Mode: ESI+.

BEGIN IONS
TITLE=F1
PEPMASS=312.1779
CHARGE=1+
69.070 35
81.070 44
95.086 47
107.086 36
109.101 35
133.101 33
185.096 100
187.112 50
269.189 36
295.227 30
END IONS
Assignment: Tentative composition C12H22N7O3+. The call may need more than this one scan. Estimated probability 0.62. Observed at 521 s.
Peak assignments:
- 95.086 = C7H11+
- 81.070 = C6H9+
- 69.070 = C5H9+
Ranked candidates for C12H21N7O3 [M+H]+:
- 17% arginylhistidine, N=C(N)NCCCC(N)C(=O)NC(Cc1cnc[nH]1)C(=O)O
- 3% histidylarginine, NC(N)=NCCCC(NC(=O)C(N)Cc1cnc[nH]1)C(=O)O
- 80% something else

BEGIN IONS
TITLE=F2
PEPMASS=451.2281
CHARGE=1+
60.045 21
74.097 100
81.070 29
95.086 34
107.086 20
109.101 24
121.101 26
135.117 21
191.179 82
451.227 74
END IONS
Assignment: Fragments with one fitting formula: 109.101 C8H13+, 107.086 C8H11+, 95.086 C7H11+, 81.070 C6H9+, 74.097 C4H12N+. Ranked ion formulas (unconfirmed): C19H35N2O10+, score 0.37. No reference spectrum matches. Observed at 521 s.

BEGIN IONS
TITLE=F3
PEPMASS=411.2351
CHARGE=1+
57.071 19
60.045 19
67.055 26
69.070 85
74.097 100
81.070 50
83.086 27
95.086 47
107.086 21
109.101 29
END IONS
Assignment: Fragments with one fitting formula: 109.101 C8H13+, 107.086 C8H11+, 95.086 C7H11+, 83.086 C6H11+, 81.070 C6H9+, 74.097 C4H12N+. Formula: undetermined. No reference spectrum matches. Observed at 521 s.

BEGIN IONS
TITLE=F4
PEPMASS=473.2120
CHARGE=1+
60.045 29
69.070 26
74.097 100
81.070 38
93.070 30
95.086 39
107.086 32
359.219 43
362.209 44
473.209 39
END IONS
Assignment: Fragments with one fitting formula: 107.086 C8H11+, 95.086 C7H11+, 93.070 C7H9+, 81.070 C6H9+, 69.070 C5H9+. Formula: undetermined. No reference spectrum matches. Observed at 522 s.

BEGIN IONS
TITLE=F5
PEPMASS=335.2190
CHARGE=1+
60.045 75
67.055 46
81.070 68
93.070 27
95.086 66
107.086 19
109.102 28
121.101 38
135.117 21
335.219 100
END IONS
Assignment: Likely formula C18H32O4 ([M+Na]+, ion C18H32NaO4+). Estimated probability 0.72. Observed at 523 s.
Peak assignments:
- 335.219 = C18H32NaO4+ precursor
- 109.102 = C8H13+
- 107.086 = C8H11+
- 95.086 = C7H11+
- 93.070 = C7H9+
- 81.070 = C6H9+
- 67.055 = C5H7+

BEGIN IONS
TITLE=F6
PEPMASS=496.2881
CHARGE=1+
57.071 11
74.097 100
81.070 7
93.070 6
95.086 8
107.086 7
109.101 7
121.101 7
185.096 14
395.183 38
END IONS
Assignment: Fragments with one fitting formula: 109.101 C8H13+, 107.086 C8H11+, 95.086 C7H11+, 93.070 C7H9+, 81.070 C6H9+. Formula: undetermined. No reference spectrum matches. Observed at 523 s.

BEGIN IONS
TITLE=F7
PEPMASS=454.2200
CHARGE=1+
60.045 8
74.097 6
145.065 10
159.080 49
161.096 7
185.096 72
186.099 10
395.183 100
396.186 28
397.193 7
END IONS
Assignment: Fragments with one fitting formula: 159.080 C11H11O+. Ranked ion formulas (unconfirmed): C19H37NO9P+, score 0.17. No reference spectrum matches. Observed at 523 s.

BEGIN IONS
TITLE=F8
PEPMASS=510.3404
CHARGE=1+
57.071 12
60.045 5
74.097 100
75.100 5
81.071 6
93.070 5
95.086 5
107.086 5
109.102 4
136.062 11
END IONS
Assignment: Fragments with one fitting formula: 95.086 C7H11+, 93.070 C7H9+. Formula: undetermined. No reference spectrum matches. Observed at 525 s.

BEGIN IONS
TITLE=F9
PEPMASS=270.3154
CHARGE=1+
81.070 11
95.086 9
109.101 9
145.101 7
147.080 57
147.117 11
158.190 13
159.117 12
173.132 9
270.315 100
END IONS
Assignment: The ion is C18H40N+. This scan alone may not settle the call. Observed at 525 s.

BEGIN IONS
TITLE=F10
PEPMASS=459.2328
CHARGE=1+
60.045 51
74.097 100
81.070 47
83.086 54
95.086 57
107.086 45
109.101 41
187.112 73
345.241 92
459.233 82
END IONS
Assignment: Fragments with one fitting formula: 109.101 C8H13+, 107.086 C8H11+, 95.086 C7H11+, 83.086 C6H11+, 81.070 C6H9+. Formula: undetermined. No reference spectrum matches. Observed at 525 s.

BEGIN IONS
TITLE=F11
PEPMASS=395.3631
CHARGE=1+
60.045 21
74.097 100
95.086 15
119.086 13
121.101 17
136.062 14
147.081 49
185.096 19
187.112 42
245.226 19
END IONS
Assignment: Fragments with one fitting formula: 119.086 C9H11+, 95.086 C7H11+. Formula: undetermined. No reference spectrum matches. Observed at 527 s.

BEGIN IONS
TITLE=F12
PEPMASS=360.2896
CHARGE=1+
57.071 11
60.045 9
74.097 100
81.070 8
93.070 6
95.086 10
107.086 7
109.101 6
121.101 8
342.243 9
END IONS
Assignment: Tentative composition C23H38NO2+. Estimated probability 0.80. Observed at 527 s.
Peak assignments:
- 109.101 = C8H13+
- 107.086 = C8H11+
- 95.086 = C7H11+
- 93.070 = C7H9+
- 81.070 = C6H9+
- 74.097 = C4H12N+
- 60.045 = C2H6NO+
- 57.071 = C4H9+

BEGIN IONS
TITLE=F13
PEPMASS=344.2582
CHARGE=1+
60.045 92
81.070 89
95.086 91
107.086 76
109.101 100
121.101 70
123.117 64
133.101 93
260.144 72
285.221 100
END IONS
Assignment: Likely formula C22H33NO2 ([M+H]+, ion C22H34NO2+). Estimated probability 0.76. Observed at 528 s.
Peak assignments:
- 285.221 = C20H29O+ (C2H5NO lost)
- 109.101 = C8H13+
- 107.086 = C8H11+
- 95.086 = C7H11+
- 81.070 = C6H9+
- 60.045 = C2H6NO+

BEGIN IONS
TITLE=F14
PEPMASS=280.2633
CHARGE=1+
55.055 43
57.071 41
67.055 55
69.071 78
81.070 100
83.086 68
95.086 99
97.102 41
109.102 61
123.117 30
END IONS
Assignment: A weak lead: FA 18:2 amide, C18H33NO, [M+H]+. Estimated probability 0.66. Observed at 529 s.
Peak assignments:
- 109.102 = C8H13+
- 97.102 = C7H13+
- 95.086 = C7H11+
- 83.086 = C6H11+
- 81.070 = C6H9+
- 69.071 = C5H9+
- 67.055 = C5H7+
- 57.071 = C4H9+
- 55.055 = C4H7+

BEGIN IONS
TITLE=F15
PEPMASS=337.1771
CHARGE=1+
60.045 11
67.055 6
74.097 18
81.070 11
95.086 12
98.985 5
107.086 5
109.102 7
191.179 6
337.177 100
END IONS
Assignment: Likely formula C20H26O3 ([M+Na]+, ion C20H26NaO3+). This scan alone may not settle the call. Estimated probability 0.90. Observed at 529 s.
Peak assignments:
- 337.177 = C20H26NaO3+ precursor
- 191.179 = C14H23+
- 109.102 = C8H13+
- 107.086 = C8H11+
- 95.086 = C7H11+
- 81.070 = C6H9+
- 67.055 = C5H7+

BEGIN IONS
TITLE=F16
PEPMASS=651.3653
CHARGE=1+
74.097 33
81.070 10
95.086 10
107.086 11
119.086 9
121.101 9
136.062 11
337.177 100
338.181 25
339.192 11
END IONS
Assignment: The ion is C40H52NaO6+. This scan alone may not settle the call. Estimated probability 0.96. Observed at 530 s.
Peak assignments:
- 337.177 = C20H26NaO3+
- 119.086 = C9H11+
- 107.086 = C8H11+
- 95.086 = C7H11+
- 81.070 = C6H9+

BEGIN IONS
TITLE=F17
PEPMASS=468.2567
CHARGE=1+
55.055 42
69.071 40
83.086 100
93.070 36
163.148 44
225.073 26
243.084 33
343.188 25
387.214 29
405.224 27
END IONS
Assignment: Tentative composition C22H39NNaO8+. This ion alone may not settle the call. Estimated probability 0.77. Observed at 530 s.
Peak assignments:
- 405.224 = C21H34NaO6+ (CH5NO2 lost)
- 243.084 = C9H16NaO6+
- 225.073 = C9H14NaO5+
- 163.148 = C12H19+
- 93.070 = C7H9+
- 83.086 = C6H11+
- 69.071 = C5H9+
- 55.055 = C4H7+

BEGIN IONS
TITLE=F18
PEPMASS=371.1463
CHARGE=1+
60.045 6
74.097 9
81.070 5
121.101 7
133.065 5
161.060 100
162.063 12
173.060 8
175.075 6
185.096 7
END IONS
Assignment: Fragments with one fitting formula: 81.070 C6H9+. Ranked ion formulas (unconfirmed): C14H28O9P+, score 0.36; C19H24NaO6+, score 0.09. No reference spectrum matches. Observed at 530 s.

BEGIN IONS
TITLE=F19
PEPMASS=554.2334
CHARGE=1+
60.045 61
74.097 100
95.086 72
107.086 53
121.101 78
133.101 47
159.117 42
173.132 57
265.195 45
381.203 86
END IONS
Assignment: Fragments with one fitting formula: 107.086 C8H11+, 95.086 C7H11+, 74.097 C4H12N+. Formula: undetermined. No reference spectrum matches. Observed at 530 s.

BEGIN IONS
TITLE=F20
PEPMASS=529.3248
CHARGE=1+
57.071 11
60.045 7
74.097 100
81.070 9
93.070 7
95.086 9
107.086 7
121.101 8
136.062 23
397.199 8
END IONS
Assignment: Fragments with one fitting formula: 107.086 C8H11+, 95.086 C7H11+, 93.070 C7H9+. Formula: undetermined. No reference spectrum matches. Observed at 531 s.

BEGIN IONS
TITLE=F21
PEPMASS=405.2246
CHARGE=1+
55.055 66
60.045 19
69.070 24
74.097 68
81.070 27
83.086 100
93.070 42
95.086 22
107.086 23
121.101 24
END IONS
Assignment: Tentative composition C21H34NaO6+. This ion alone may not settle the call. Estimated probability 0.77. Observed at 531 s.
Peak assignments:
- 107.086 = C8H11+
- 95.086 = C7H11+
- 93.070 = C7H9+
- 83.086 = C6H11+
- 81.070 = C6H9+
- 69.070 = C5H9+
- 55.055 = C4H7+

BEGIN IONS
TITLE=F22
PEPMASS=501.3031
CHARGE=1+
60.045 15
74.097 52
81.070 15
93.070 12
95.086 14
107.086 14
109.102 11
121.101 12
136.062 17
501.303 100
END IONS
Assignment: Fragments with one fitting formula: 109.102 C8H13+, 107.086 C8H11+, 95.086 C7H11+, 93.070 C7H9+, 81.070 C6H9+, 74.097 C4H12N+. Formula: undetermined. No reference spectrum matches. Observed at 531 s.

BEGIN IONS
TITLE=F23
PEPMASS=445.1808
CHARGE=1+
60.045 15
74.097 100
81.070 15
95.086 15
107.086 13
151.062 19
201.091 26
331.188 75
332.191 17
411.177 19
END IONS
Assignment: Fragments with one fitting formula: 151.062 C6H7N4O+, 107.086 C8H11+, 95.086 C7H11+, 81.070 C6H9+, 74.097 C4H12N+. Ranked ion formulas (unconfirmed): C19H29N2O10+, score 0.39. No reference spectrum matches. Observed at 532 s.

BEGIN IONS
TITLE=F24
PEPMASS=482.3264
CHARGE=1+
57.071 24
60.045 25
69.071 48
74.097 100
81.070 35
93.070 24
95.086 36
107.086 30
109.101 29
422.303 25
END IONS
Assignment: Tentative composition C30H44NO4+. Estimated probability 0.77. Observed at 532 s.
Peak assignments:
- 109.101 = C8H13+
- 107.086 = C8H11+
- 95.086 = C7H11+
- 93.070 = C7H9+
- 81.070 = C6H9+
- 74.097 = C4H12N+
- 69.071 = C5H9+
- 60.045 = C2H6NO+
- 57.071 = C4H9+

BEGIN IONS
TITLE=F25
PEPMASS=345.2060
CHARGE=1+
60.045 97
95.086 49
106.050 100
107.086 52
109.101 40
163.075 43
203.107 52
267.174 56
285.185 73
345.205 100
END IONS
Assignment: Tentative composition C21H29O4+. Estimated probability 0.84. Observed at 532 s.
Peak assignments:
- 345.205 = C21H29O4+ precursor
- 285.185 = C19H25O2+ (C2H4O2 lost)
- 267.174 = C19H23O+ (C2H6O3 lost)
- 203.107 = C13H15O2+
- 163.075 = C10H11O2+
- 109.101 = C8H13+
- 107.086 = C8H11+
- 95.086 = C7H11+

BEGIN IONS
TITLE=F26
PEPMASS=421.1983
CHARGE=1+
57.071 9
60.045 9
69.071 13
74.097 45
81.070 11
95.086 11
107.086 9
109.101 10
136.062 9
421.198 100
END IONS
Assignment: The ion is C24H30NaO5+. This ion alone may not settle the call. Estimated probability 0.97. Observed at 535 s.
Peak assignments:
- 421.198 = C24H30NaO5+ precursor
- 109.101 = C8H13+
- 107.086 = C8H11+
- 95.086 = C7H11+
- 81.070 = C6H9+
- 69.071 = C5H9+
- 57.071 = C4H9+

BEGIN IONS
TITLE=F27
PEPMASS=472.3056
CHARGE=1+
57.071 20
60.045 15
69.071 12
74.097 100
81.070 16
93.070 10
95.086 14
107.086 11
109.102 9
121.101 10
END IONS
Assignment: Tentative composition C28H42NO5+. Estimated probability 0.63. Observed at 535 s.
Peak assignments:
- 109.102 = C8H13+
- 107.086 = C8H11+
- 95.086 = C7H11+
- 93.070 = C7H9+
- 81.070 = C6H9+
- 74.097 = C4H12N+
- 69.071 = C5H9+
- 60.045 = C2H6NO+
- 57.071 = C4H9+
Ranked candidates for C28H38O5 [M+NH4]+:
- 13% Chisocheton compound F, CC(=O)OC1CC2C(C)(C)C(=O)C=CC2(C)C2CCC3(C)C(=CCC3C3COC(=O)C3)C12C
- 6% CC(=O)OC1CC2C(C)(C)CCCC2(C)C2CCC3(C)C(=CC(=O)OC3c3ccoc3)C12C
- 81% something else

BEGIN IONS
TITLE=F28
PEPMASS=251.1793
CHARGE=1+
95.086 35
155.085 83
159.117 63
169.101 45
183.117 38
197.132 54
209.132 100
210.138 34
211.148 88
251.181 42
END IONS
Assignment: Tentative composition C19H23+. This scan alone may not settle the call. Estimated probability 0.75. Observed at 535 s.
Peak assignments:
- 251.181 = C19H23+ precursor
- 211.148 = C16H19+ (C3H4 lost)
- 209.132 = C16H17+ (C3H6 lost)
- 197.132 = C15H17+ (C4H6 lost)
- 183.117 = C14H15+ (C5H8 lost)
- 169.101 = C13H13+ (C6H10 lost)
- 155.085 = C12H11+ (C7H12 lost)
- 95.086 = C7H11+

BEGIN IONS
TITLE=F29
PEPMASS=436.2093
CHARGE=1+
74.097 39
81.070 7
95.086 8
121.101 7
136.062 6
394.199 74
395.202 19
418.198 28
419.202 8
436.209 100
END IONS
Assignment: Tentative composition C24H31NNaO5+. This ion alone may not settle the call. Estimated probability 0.78. Observed at 536 s.
Peak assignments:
- 436.209 = C24H31NNaO5+ precursor
- 418.198 = C24H29NNaO4+ (H2O lost)
- 394.199 = C22H29NNaO4+ (C2H2O lost)
- 95.086 = C7H11+
- 81.070 = C6H9+
- 74.097 = C4H12N+

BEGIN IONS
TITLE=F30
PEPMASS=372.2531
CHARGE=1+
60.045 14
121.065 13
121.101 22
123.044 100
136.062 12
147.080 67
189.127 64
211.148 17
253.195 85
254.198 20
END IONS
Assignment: Tentative composition C23H34NO3+. Estimated probability 0.58. Observed at 538 s.
Peak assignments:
- 253.195 = C19H25+
- 211.148 = C16H19+
- 189.127 = C13H17O+
- 147.080 = C10H11O+
- 123.044 = C7H7O2+
- 121.065 = C8H9O+
- 60.045 = C2H6NO+
Ranked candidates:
- 11% CC(=O)OC1CCC2(C)C(=CCC3C2CCC2(C)C3CC3ON=C(C)C32)C1 as [M+H]+
- 9% CC(=O)OC1CCC2(C)C(=CCC3C2CCC2(C)C(C(C)=NO)=CCC32)C1 as [M+H]+
- 3% Melengestrol, C=C1CC2C3C=C(C)C4=CC(=O)CCC4(C)C3CCC2(C)C1(O)C(C)=O as [M+NH4]+
- 77% something else

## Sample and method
Source given for the study: environmental samples
Instrument: Q Exactive HF
Preparation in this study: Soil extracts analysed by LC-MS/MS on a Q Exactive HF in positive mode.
Setting: forest
Method: positive mode LC-MS/MS, Q Exactive HF
Material: forest soil
Dataset: Tuebingen Forest Soil Meta-Metabolome
Tags: Soil, Meta-Metabolome
